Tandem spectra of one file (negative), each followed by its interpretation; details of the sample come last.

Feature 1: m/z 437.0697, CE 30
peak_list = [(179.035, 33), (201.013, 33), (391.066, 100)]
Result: Tentative composition C17H18NaO12-. Another ion of the same compound would help confirm this. Elutes at 2.1 min.
Assigned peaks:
m/z 391.066 C16H16NaO10-
m/z 179.035 C9H7O4-

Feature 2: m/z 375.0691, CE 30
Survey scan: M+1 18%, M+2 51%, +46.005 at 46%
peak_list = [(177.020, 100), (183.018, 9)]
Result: Tentatively Cryptochlorogenic acid, O=C(C=Cc1ccc(O)c(O)c1)OC1C(O)CC(O)(C(=O)O)CC1O (C16H18O9, [M+Na-2H]-). Likely class: Organooxygen compounds. Another ion of the same compound would help confirm this. Elutes at 2.2 min.
Assigned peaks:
m/z 177.020 C9H5O4-

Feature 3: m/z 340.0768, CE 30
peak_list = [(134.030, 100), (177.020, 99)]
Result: Tentative composition C15H15O9-. What was isolated is the M+1 isotope of that ion. Elutes at 2.2 min.

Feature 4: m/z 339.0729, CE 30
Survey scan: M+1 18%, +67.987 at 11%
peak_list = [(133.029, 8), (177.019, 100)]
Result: [M-H]- of C15H16O9; a weak lead is Esculin, O=c1ccc2cc(OC3OC(CO)C(O)C(O)C3O)c(O)cc2o1 or something close to it. Likely class: Coumarins and derivatives. Elutes at 2.2 min.
Candidates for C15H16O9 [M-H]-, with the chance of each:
Esculin, O=c1ccc2cc(OC3OC(CO)C(O)C(O)C3O)c(O)cc2o1 52%
Cichoriin, O=c1ccc2cc(O)c(OC3OC(CO)C(O)C(O)C3O)cc2o1 6%
Daphnin, O=c1ccc2ccc(OC3OC(CO)C(O)C(O)C3O)c(O)c2o1 4%
none of these 38%
Assigned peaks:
m/z 177.019 C9H5O4-
m/z 133.029 C8H5O2-

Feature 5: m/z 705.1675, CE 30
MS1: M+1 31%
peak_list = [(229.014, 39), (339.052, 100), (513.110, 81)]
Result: Tentative composition C32H33O18-. Another ion of the same compound would help confirm this. Elutes at 2.2 min.
Assigned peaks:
m/z 513.110 C18H25O17-
m/z 339.052 C18H11O7-

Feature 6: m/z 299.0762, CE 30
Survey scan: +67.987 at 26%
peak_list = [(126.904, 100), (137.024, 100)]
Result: Tentative composition C13H15O8-. A better scan would help confirm this. Some main peaks are unassigned, so the spectrum may be mixed. Elutes at 2.3 min.

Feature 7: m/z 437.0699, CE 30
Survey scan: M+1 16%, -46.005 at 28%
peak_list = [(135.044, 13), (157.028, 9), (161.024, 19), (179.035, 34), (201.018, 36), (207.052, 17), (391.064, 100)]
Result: Tentative composition C17H18NaO12-. Another ion of the same compound would help confirm this. Elutes at 2.3 min.
Assigned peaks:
m/z 391.064 C16H16NaO10-
m/z 201.018 C9H6NaO4-
m/z 179.035 C9H7O4-
m/z 161.024 C9H5O3-
m/z 157.028 C8H6NaO2-

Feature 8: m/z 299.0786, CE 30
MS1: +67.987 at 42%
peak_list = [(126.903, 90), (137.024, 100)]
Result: Ion C13H15O8-, likely [M-H]- of C13H16O8; structure open. A better scan would help confirm this. Elutes at 2.3 min.
Candidates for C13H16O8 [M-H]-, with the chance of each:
glucosyl salicylate, O=C(OC1OC(CO)C(O)C(O)C1O)c1ccccc1O 10%
O=C(O)c1cccc(OC2OC(CO)C(O)C(O)C2O)c1 3%
1-(4-Hydroxybenzoyl)glucose, O=C(OC1OC(CO)C(O)C(O)C1O)c1ccc(O)cc1 3%
none of these 84%
Assigned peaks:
m/z 137.024 C7H5O3-

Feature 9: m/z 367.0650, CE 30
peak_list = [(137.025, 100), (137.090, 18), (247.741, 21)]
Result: Tentative composition C14H16NaO10-. Another ion of the same compound would help confirm this. Elutes at 2.3 min.
Assigned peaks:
m/z 137.025 C7H5O3-

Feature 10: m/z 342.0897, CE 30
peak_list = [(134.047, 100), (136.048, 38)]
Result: [M+HCOO]- of C11H15N5O3S; probably 5'-methylthioadenosine, CSCC1OC(n2cnc3c(N)ncnc32)C(O)C1O or a near isomer. A better scan would help confirm this. Elutes at 2.4 min.

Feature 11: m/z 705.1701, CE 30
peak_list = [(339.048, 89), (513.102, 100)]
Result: Tentative composition C32H33O18-. A better scan would help confirm this. Elutes at 2.4 min.
Candidates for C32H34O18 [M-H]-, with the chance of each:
O=C(OC1CC(O)(C(=O)O)CC(O)C1O)C1=Cc2cc(O)c(O)cc2C(c2ccc(O)c(O)c2)C1C(=O)OC1CC(O)(C(=O)O)CC(O)C1O 25%
none of these 75%
Assigned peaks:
m/z 513.102 C25H21O12-

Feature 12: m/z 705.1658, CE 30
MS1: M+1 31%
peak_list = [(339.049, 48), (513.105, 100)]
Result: Tentative composition C32H33O18-. A better scan would help confirm this. Elutes at 2.4 min.
Candidates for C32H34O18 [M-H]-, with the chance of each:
O=C(OC1CC(O)(C(=O)O)CC(O)C1O)C1=Cc2cc(O)c(O)cc2C(c2ccc(O)c(O)c2)C1C(=O)OC1CC(O)(C(=O)O)CC(O)C1O 25%
none of these 75%
Assigned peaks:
m/z 513.105 C25H21O12-

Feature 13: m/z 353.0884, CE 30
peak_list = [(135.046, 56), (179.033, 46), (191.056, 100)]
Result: [M-H]- of C16H18O9, probably Chlorogenic Acid, O=C(C=Cc1ccc(O)c(O)c1)OC1CC(O)(C(=O)O)CC(O)C1O. Likely class: Cinnamic acids and derivatives. Elutes at 2.4 min.
Candidates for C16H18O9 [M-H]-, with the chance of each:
Chlorogenic Acid, O=C(C=Cc1ccc(O)c(O)c1)OC1CC(O)(C(=O)O)CC(O)C1O 86%
Cryptochlorogenic acid, O=C(C=Cc1ccc(O)c(O)c1)OC1C(O)CC(O)(C(=O)O)CC1O 4%
none of these 10%
Assigned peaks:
m/z 191.056 C7H11O6- quinate
m/z 135.046 C8H7O2-

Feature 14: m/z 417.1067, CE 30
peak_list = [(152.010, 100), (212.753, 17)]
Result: Tentative composition C17H21O12-. A better scan would help confirm this. Elutes at 2.5 min.

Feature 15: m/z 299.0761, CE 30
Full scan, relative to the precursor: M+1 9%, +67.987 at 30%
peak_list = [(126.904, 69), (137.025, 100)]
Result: Ion C13H15O8-, likely [M-H]- of C13H16O8; structure open. A better scan would help confirm this. Elutes at 2.5 min.
Candidates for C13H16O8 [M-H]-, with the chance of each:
glucosyl salicylate, O=C(OC1OC(CO)C(O)C(O)C1O)c1ccccc1O 10%
O=C(O)c1cccc(OC2OC(CO)C(O)C(O)C2O)c1 3%
1-(4-Hydroxybenzoyl)glucose, O=C(OC1OC(CO)C(O)C(O)C1O)c1ccc(O)cc1 3%
none of these 84%
Assigned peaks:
m/z 137.025 C7H5O3-

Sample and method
Organism: Ipomoea batatas
Acquired on: Shimadzu LCMS-9030
Method: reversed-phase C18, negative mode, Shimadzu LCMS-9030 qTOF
Strain: Atacama
Material: leaves
Extract: 80% methanol
Run details: number: 3
Title: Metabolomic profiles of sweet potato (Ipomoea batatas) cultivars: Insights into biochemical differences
